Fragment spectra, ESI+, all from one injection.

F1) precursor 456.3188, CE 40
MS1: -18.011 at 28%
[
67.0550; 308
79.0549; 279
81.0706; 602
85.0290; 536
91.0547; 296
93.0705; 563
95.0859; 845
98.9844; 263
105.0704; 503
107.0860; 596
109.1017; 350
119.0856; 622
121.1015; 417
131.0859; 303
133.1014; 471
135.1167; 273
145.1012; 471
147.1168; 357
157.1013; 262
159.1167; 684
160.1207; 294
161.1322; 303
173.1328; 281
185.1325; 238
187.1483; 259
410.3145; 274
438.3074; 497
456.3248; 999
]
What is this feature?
Ion formula C29H43O4+; adduct and structure open. The selected precursor is its M+1 isotope peak. (p = 0.93). It comes off at 4.8 min.

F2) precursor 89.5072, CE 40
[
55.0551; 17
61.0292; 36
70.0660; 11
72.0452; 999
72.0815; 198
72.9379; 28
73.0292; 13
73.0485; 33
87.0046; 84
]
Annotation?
No confident formula. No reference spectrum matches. The spectrum may be mixed. It comes off at 4.8 min.

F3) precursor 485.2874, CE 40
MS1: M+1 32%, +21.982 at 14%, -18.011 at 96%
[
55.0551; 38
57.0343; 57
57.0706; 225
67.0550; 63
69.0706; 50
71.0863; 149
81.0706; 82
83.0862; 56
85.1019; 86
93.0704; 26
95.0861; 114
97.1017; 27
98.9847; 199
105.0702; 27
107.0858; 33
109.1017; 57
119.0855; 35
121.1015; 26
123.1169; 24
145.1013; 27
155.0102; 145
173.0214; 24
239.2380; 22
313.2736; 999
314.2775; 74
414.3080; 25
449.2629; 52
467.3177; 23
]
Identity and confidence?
A weak lead: LPG 16:0, C22H45O9P, [M+H]+. (p = 0.66). It comes off at 5.2 min.
Annotated peaks: 57.0343 C3H5O+ | 57.0706 C4H9+ | 67.0550 C5H7+ | 69.0706 C5H9+ | 71.0863 C5H11+ | 81.0706 C6H9+ | 83.0862 C6H11+ | 85.1019 C6H13+ | 95.0861 C7H11+ | 98.9847 H4O4P+ | 109.1017 C8H13+ | 155.0102 C3H8O5P+ | 313.2736 C19H37O3+

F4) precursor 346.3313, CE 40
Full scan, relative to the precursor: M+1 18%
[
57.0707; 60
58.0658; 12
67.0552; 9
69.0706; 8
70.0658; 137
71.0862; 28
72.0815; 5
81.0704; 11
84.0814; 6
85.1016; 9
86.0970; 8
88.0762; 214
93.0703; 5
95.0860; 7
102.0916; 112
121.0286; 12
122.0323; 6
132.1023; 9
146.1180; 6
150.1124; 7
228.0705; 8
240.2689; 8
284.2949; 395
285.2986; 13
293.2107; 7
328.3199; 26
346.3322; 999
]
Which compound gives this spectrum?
[M+H]+ of C20H43NO3; a weak lead is 2-[2-(2-hydroxyethoxy)ethyl-tetradecylamino]ethanol, CCCCCCCCCCCCCCN(CCO)CCOCCO or something close to it. (p = 0.53). It comes off at 5.2 min.
Annotated peaks: 57.0707 C4H9+ | 70.0658 C4H8N+ | 71.0862 C5H11+ | 88.0762 C4H10NO+ | 102.0916 C5H12NO+ | 284.2949 C18H38NO+ | 346.3322 C20H44NO3+ (precursor)
Candidates for C20H43NO3 [M+H]+, with the chance of each: 2-[2-(2-hydroxyethoxy)ethyl-tetradecylamino]ethanol, CCCCCCCCCCCCCCN(CCO)CCOCCO (53%) | something else (47%)

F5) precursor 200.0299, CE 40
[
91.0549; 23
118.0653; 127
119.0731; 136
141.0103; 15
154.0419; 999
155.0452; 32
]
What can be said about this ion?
Tentative composition C9H9ClNO2+. The selected precursor is its M+2 isotope peak. (p = 0.70) The spectrum may be mixed. It comes off at 5.1 min.

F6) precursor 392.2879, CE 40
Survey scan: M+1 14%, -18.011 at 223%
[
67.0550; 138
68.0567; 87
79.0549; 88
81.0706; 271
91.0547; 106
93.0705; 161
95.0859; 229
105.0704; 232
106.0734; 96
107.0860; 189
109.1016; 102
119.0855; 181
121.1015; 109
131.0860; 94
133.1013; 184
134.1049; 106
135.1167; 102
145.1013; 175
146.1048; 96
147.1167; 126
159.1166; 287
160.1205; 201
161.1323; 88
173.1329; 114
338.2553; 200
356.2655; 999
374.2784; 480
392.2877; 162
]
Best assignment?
C24H39O4+; most likely C24H38O4 as [M+H]+. No structure assigned. Class: Steroids and steroid derivatives. The selected precursor is its M+1 isotope peak. (p = 0.76). It comes off at 4.9 min.

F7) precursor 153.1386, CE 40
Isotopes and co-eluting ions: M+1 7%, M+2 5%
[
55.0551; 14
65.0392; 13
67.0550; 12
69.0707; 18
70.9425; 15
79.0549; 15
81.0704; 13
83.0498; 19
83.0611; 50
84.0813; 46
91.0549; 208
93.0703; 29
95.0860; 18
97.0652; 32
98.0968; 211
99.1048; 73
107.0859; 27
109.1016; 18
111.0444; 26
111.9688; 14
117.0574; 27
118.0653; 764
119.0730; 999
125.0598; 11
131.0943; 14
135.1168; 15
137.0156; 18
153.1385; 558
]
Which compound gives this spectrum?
Ion formula C9H17N2+; adduct and structure open. A better scan would help confirm this. Some main peaks are unassigned, so the spectrum may be mixed. It comes off at 5.0 min.

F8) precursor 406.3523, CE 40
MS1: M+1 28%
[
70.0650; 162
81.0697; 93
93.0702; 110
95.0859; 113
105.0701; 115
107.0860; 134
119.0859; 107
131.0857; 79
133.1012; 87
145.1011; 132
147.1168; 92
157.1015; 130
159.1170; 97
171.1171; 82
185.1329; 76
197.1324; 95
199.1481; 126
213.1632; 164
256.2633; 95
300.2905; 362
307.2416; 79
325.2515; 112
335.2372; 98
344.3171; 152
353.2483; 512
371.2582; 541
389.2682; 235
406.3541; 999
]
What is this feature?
Low-mass fragments fit 171.1171 C13H15+, 159.1170 C12H15+, 157.1015 C12H13+, 147.1168 C11H15+, 145.1011 C11H13+, 133.1012 C10H13+, 131.0857 C10H11+, 119.0859 C9H11+, 107.0860 C8H11+, 105.0701 C8H9+, 95.0859 C7H11+, 93.0702 C7H9+, 81.0697 C6H9+, 70.0650 C4H8N+. No confident formula. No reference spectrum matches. It comes off at 4.7 min.

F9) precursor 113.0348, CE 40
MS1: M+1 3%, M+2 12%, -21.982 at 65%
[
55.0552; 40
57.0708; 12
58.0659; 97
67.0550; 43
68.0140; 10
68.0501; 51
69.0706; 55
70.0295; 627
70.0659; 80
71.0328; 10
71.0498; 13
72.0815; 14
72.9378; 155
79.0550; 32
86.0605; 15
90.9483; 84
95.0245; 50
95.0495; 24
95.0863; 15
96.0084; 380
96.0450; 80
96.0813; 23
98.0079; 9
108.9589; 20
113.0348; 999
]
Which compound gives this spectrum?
Tentatively Uracil, O=c1cc[nH]c(=O)[nH]1 (C4H4N2O2, [M+H]+). (p = 0.60). It comes off at 4.9 min.
Annotated peaks: 70.0295 C3H4NO+ | 95.0245 C4H3N2O+ | 96.0084 C4H2NO2+ | 113.0348 C4H5N2O2+ (precursor)
Candidates for C4H4N2O2 [M+H]+, with the chance of each: Uracil, O=c1cc[nH]c(=O)[nH]1 (60%) | something else (40%)

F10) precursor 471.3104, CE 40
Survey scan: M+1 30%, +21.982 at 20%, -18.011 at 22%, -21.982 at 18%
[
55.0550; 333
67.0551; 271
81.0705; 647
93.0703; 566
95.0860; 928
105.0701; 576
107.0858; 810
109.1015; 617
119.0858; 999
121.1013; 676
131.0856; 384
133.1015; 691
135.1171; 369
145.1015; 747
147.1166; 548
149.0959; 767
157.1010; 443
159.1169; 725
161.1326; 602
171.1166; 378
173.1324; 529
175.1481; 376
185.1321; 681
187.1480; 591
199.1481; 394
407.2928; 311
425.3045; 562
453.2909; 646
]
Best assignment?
Low-mass fragments fit 173.1324 C13H17+, 161.1326 C12H17+, 159.1169 C12H15+, 145.1015 C11H13+, 135.1171 C10H15+, 133.1015 C10H13+, 131.0856 C10H11+, 121.1013 C9H13+, 119.0858 C9H11+, 109.1015 C8H13+, 107.0858 C8H11+, 105.0701 C8H9+, 95.0860 C7H11+, 93.0703 C7H9+, 81.0705 C6H9+, 67.0551 C5H7+, 55.0550 C4H7+. No confident formula. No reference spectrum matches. It comes off at 5.2 min.

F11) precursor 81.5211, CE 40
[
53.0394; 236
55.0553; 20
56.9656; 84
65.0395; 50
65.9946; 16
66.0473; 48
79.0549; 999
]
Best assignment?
No confident formula. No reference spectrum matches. The spectrum may be mixed. It comes off at 4.9 min.

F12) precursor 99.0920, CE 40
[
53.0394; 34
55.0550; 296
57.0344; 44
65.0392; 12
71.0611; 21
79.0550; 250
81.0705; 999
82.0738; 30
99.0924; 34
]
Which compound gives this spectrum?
Low-mass fragments fit 55.0550 C4H7+. No confident formula. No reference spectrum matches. The spectrum may be mixed. It comes off at 4.8 min.

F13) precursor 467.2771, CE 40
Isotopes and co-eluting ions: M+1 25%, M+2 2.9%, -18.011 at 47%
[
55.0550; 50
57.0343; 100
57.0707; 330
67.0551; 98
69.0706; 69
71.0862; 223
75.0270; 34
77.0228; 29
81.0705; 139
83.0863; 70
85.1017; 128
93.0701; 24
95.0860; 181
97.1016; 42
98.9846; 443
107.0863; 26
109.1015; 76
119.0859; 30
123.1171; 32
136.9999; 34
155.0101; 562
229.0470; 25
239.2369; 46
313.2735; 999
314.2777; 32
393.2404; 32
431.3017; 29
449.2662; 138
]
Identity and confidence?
Tentative composition C22H44O8P+. Class: Glycerophospholipids. (p = 0.68). It comes off at 5.2 min.
Annotated peaks: 55.0550 C4H7+ | 57.0343 C3H5O+ | 57.0707 C4H9+ | 67.0551 C5H7+ | 69.0706 C5H9+ | 71.0862 C5H11+ | 81.0705 C6H9+ | 83.0863 C6H11+ | 85.1017 C6H13+ | 95.0860 C7H11+ | 97.1016 C7H13+ | 98.9846 H4O4P+ | 109.1015 C8H13+ | 155.0101 C3H8O5P+ | 239.2369 C16H31O+ | 313.2735 C19H37O3+ | 449.2662 C22H42O7P+

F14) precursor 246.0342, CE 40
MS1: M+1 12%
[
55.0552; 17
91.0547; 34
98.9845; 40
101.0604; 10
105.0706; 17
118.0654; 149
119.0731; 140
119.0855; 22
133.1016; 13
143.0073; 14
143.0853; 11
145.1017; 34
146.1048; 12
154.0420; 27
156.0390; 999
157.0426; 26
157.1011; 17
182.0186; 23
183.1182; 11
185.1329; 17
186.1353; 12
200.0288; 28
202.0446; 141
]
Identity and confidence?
Ion formula C10H11ClNO4+; adduct and structure open. The selected precursor is its M+2 isotope peak. It comes off at 5.1 min.

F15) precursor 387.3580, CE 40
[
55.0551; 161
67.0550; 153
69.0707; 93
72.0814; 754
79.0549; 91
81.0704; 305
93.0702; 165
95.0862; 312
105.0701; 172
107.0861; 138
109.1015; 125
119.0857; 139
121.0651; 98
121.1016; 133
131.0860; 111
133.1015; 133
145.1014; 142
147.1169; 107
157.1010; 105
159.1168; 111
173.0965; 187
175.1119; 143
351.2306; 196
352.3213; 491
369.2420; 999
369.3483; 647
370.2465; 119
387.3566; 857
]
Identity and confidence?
Mass differences fit H2O to 369.3483, H2O + NH3 to 352.3213. Low-mass fragments fit 159.1168 C12H15+, 147.1169 C11H15+, 145.1014 C11H13+, 133.1015 C10H13+, 131.0860 C10H11+, 121.1016 C9H13+, 121.0651 C8H9O+, 119.0857 C9H11+, 109.1015 C8H13+, 107.0861 C8H11+, 105.0701 C8H9+, 95.0862 C7H11+, 93.0702 C7H9+, 81.0704 C6H9+, 79.0549 C6H7+, 72.0814 C4H10N+, 69.0707 C5H9+, 67.0550 C5H7+, 55.0551 C4H7+. No confident formula. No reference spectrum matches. The spectrum may be mixed. It comes off at 4.8 min.

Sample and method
Organism or sample type: Mus musculus
MS platform: ABI Sciex 5600 TripleTOF
Treatment: ovariectomy plus saline injection
Material: Feces
Run details: chromatography: Reversed phase; ACQUITY UPLC BEH C18 (100 x 2.1mm,1.7um); sample source: feces
Dataset: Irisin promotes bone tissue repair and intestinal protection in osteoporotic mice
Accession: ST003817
